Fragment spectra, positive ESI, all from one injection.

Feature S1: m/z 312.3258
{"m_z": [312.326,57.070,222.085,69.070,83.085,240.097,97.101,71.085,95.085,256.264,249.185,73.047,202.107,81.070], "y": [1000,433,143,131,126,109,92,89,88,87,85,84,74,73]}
Tentative composition C20H42NO+. (p = 0.53). It comes off at 1130 s.
Fragment ions: 312.326: precursor | 97.101: C7H13+ | 95.085: C7H11+ | 83.085: C6H11+ | 81.070: C6H9+ | 71.085: C5H11+ | 69.070: C5H9+ | 57.070: C4H9+

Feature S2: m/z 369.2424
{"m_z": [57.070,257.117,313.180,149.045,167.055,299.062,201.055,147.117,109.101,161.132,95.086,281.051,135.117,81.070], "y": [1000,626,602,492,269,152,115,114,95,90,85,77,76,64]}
Tentative composition C24H33O3+. (p = 0.69). It comes off at 1131 s.
Fragment ions: 313.180: C20H25O3+ (C4H8 lost) | 257.117: C16H17O3+ (C8H16 lost) | 201.055: C12H9O3+ (C12H24 lost) | 161.132: C12H17+ | 147.117: C11H15+ | 135.117: C10H15+ | 109.101: C8H13+ | 95.086: C7H11+ | 81.070: C6H9+ | 57.070: C4H9+

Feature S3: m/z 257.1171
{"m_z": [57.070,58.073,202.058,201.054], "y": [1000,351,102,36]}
Tentative composition C16H17O3+. (p = 0.65). It comes off at 1131 s.
Fragment ions: 57.070: C4H9+

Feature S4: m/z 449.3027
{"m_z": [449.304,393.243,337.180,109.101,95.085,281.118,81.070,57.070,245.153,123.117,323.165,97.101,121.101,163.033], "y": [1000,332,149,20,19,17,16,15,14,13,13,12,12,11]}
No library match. No formula scored well. Low-mass fragments fit 109.101 C8H13+, 95.085 C7H11+. It comes off at 1131 s.

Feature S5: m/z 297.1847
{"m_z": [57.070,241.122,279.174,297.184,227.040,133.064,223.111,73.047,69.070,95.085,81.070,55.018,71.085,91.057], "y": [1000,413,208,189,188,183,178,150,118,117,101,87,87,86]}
Ion formula C20H25O2+; adduct and structure open. This scan alone may not settle the call. (p = 0.96). It comes off at 1131 s.
Fragment ions: 297.184: precursor | 279.174: C20H23O+ (H2O lost) | 241.122: C16H17O2+ (C4H8 lost) | 223.111: C16H15O+ (C4H10O lost) | 133.064: C9H9O+ (C11H16O lost) | 95.085: C7H11+ | 81.070: C6H9+ | 71.085: C5H11+ | 69.070: C5H9+ | 57.070: C4H9+ | 55.018: C3H3O+

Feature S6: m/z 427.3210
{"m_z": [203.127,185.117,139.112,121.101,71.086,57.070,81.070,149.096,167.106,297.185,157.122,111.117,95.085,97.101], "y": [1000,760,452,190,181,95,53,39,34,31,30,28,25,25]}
Ion formula C28H43O3+; adduct and structure open. This ion alone may not settle the call. (p = 0.92). It comes off at 1131 s.
Fragment ions: 185.117: C10H17O3+ | 139.112: C9H15O+ | 121.101: C9H13+ | 81.070: C6H9+ | 71.086: C5H11+ | 57.070: C4H9+

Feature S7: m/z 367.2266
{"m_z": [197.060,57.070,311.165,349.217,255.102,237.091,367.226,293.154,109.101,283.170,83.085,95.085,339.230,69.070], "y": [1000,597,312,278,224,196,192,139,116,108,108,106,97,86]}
C24H31O3+; most likely C24H30O3 as [M+H]+. No structure assigned. (p = 0.73). It comes off at 1132 s.
Fragment ions: 367.226: precursor | 339.230: C23H31O2+ (CO lost) | 293.154: C20H21O2+ (C4H10O lost) | 283.170: C19H23O2+ (C5H8O lost) | 255.102: C16H15O3+ (C8H16 lost) | 237.091: C16H13O2+ (C8H18O lost) | 197.060: C13H9O2+ (C11H22O lost) | 109.101: C8H13+ | 95.085: C7H11+ | 83.085: C6H11+ | 69.070: C5H9+ | 57.070: C4H9+

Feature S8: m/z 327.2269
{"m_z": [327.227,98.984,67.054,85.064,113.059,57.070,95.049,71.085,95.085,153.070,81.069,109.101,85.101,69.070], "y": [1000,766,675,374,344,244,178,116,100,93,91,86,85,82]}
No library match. No formula scored well. Low-mass fragments fit 113.059 C6H9O2+, 109.101 C8H13+, 95.085 C7H11+, 95.049 C6H7O+, 85.101 C6H13+, 85.064 C5H9O+, 81.069 C6H9+, 71.085 C5H11+, 69.070 C5H9+, 67.054 C5H7+, 57.070 C4H9+. It comes off at 1133 s.

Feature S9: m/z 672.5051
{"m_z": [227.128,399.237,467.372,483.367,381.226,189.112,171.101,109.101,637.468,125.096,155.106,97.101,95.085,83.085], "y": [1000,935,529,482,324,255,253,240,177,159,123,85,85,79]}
Tentative composition C37H70NO9+. It comes off at 1134 s.
Fragment ions: 637.468: C37H65O8+ (H2O + NH3 lost) | 483.367: C28H51O6+ (C9H19NO3 lost) | 467.372: C28H51O5+ | 399.237: C21H35O7+ | 227.128: C12H19O4+ | 189.112: C9H17O4+ | 171.101: C9H15O3+ | 155.106: C9H15O2+ | 125.096: C8H13O+ | 109.101: C8H13+ | 97.101: C7H13+ | 95.085: C7H11+ | 83.085: C6H11+

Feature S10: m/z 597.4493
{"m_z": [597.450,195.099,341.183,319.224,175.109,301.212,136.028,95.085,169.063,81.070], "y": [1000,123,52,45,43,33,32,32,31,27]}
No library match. No formula scored well. Low-mass fragments fit 95.085 C7H11+, 81.070 C6H9+. It comes off at 1134 s.

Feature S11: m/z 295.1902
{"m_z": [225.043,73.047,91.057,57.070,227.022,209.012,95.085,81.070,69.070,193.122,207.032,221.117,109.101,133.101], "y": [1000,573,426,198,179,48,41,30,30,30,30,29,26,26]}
Reads as siloxane background ion. (p = 0.95). It comes off at 1135 s.

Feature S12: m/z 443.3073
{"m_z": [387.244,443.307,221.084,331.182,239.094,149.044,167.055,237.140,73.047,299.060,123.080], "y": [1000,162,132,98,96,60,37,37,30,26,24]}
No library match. No formula scored well. Losses from the precursor: C4H8 to 387.244. Low-mass fragments fit 149.044 C5H9O5+. It comes off at 1136 s.

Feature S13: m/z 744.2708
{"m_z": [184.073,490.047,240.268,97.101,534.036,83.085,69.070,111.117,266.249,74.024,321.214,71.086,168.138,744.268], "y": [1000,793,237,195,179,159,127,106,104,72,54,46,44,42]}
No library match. No formula scored well. Low-mass fragments fit 111.117 C8H15+, 97.101 C7H13+, 83.085 C6H11+, 74.024 C2H4NO2+, 69.070 C5H9+. It comes off at 1137 s.

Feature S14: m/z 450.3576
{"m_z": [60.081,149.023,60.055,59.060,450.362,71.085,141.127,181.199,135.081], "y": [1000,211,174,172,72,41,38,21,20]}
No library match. Formula candidates: C27H48NO4+ (score 0.67, explains 53%). The first would be C27H47NO4 as [M+H]+. If C27H48NO4+: main product ions: 149.023 C8H5O3+, 71.085 C5H11+, 60.081 C3H10N+. It comes off at 1137 s.

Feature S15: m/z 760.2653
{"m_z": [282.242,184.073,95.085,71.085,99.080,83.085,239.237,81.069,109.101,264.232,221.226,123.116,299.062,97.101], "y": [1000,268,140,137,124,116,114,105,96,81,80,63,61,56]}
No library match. No formula scored well. Low-mass fragments fit 123.116 C9H15+, 109.101 C8H13+, 99.080 C6H11O+, 97.101 C7H13+, 95.085 C7H11+, 83.085 C6H11+, 81.069 C6H9+, 71.085 C5H11+. It comes off at 1138 s.

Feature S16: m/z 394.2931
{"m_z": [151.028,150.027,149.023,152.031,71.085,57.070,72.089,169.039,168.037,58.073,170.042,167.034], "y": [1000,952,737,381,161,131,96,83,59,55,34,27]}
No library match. No formula scored well. Low-mass fragments fit 71.085 C5H11+, 57.070 C4H9+. It comes off at 1138 s.

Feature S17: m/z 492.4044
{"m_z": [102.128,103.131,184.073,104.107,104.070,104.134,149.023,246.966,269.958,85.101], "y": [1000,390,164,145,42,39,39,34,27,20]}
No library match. No formula scored well. Low-mass fragments fit 104.107 C5H14NO+, 102.128 C6H16N+. It comes off at 1138 s.

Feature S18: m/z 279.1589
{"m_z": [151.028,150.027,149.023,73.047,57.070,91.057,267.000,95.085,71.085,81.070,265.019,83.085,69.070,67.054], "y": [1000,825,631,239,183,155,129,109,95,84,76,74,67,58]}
C16H23O4+; most likely C16H22O4 as [M+H]+. No structure assigned. Some main peaks are unassigned, so the spectrum may be mixed. It comes off at 1138 s.

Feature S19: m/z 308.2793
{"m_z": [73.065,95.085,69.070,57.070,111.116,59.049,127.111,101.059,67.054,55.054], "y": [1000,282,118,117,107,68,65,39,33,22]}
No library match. No formula scored well. Low-mass fragments fit 95.085 C7H11+, 73.065 C4H9O+, 69.070 C5H9+, 59.049 C3H7O+, 57.070 C4H9+. It comes off at 1139 s.

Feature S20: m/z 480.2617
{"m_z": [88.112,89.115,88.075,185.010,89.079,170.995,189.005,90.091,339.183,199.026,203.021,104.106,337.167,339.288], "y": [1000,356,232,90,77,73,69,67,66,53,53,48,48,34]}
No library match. No formula scored well. Low-mass fragments fit 90.091 C4H12NO+, 88.112 C5H14N+, 88.075 C4H10NO+. It comes off at 1140 s.

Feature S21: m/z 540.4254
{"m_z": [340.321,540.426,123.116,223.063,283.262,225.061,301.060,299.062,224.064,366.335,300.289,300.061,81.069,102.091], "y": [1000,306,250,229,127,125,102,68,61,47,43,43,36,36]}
C31H58NO6+; most likely C31H57NO6 as [M+H]+. No structure assigned. (p = 0.88). It comes off at 1142 s.
Fragment ions: 540.426: precursor | 366.335: C23H44NO2+ (C8H14O4 lost) | 340.321: C21H42NO2+ | 300.289: C18H38NO2+ | 283.262: C18H35O2+ | 123.116: C9H15+
Possible structures for C31H57NO6 [M+H]+ (probability): CCCCCCCCCCCCCCCC(=O)OCCN1C(C)(C)CC(OC(=O)CCC(=O)O)CC1(C)C (in silico), p=0.22 | not listed, p=0.78

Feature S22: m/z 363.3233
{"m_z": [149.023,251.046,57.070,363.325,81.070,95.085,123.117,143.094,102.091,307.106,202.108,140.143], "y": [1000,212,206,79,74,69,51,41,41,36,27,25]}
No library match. No formula scored well. Low-mass fragments fit 123.117 C9H15+, 95.085 C7H11+, 81.070 C6H9+, 57.070 C4H9+. It comes off at 1143 s.

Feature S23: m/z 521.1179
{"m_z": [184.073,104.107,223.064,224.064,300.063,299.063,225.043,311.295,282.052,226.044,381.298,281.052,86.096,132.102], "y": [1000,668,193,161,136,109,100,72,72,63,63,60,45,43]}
Reads as siloxane background ion. This scan alone may not settle the call. (p = 0.93). It comes off at 1143 s.

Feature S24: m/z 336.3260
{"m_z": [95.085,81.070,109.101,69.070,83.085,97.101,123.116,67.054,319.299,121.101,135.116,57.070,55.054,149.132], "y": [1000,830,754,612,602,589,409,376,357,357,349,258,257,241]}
Tentatively the lipid FA 22:2 amide (C22H41NO, [M+H]+). (p = 0.61). It comes off at 1144 s.
Fragment ions: 319.299: C22H39O+ (NH3 lost) | 149.132: C11H17+ (C11H25NO lost) | 135.116: C10H15+ | 123.116: C9H15+ | 121.101: C9H13+ | 109.101: C8H13+ | 97.101: C7H13+ | 95.085: C7H11+ | 83.085: C6H11+ | 81.070: C6H9+ | 69.070: C5H9+ | 67.054: C5H7+ | 57.070: C4H9+ | 55.054: C4H7+

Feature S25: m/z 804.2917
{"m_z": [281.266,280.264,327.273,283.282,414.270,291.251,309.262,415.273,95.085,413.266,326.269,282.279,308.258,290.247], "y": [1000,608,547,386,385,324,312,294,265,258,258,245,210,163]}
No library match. No formula scored well. Low-mass fragments fit 95.085 C7H11+. It comes off at 1145 s.

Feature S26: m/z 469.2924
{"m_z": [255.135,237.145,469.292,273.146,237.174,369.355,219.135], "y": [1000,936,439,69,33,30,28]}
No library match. Formula candidates: C27H42NaO5+ (score 0.13, explains 64%). It comes off at 1145 s.

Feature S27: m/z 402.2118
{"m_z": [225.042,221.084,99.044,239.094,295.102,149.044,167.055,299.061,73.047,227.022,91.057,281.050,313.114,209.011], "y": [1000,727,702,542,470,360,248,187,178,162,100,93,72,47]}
Reads as siloxane background ion. (p = 0.95). It comes off at 1145 s.

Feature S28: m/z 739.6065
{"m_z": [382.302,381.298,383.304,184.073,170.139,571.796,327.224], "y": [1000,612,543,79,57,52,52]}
Ion formula C42H84NaO8+; adduct and structure open. This ion alone may not settle the call. It comes off at 1146 s.

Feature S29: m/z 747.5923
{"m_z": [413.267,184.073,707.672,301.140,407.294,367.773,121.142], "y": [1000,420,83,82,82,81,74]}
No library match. Formula candidates: C49H79O5+ (score 0.26, explains 63%). It comes off at 1146 s.

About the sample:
Organism: Homo sapiens
MS platform: Orbitrap Eclipse
Study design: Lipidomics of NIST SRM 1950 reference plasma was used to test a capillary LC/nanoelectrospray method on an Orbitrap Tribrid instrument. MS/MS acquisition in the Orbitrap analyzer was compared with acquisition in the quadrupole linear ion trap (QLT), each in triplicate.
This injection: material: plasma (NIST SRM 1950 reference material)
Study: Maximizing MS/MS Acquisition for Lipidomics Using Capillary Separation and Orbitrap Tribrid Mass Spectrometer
Tags: lipidomics, nanoLC, tribrid instrument
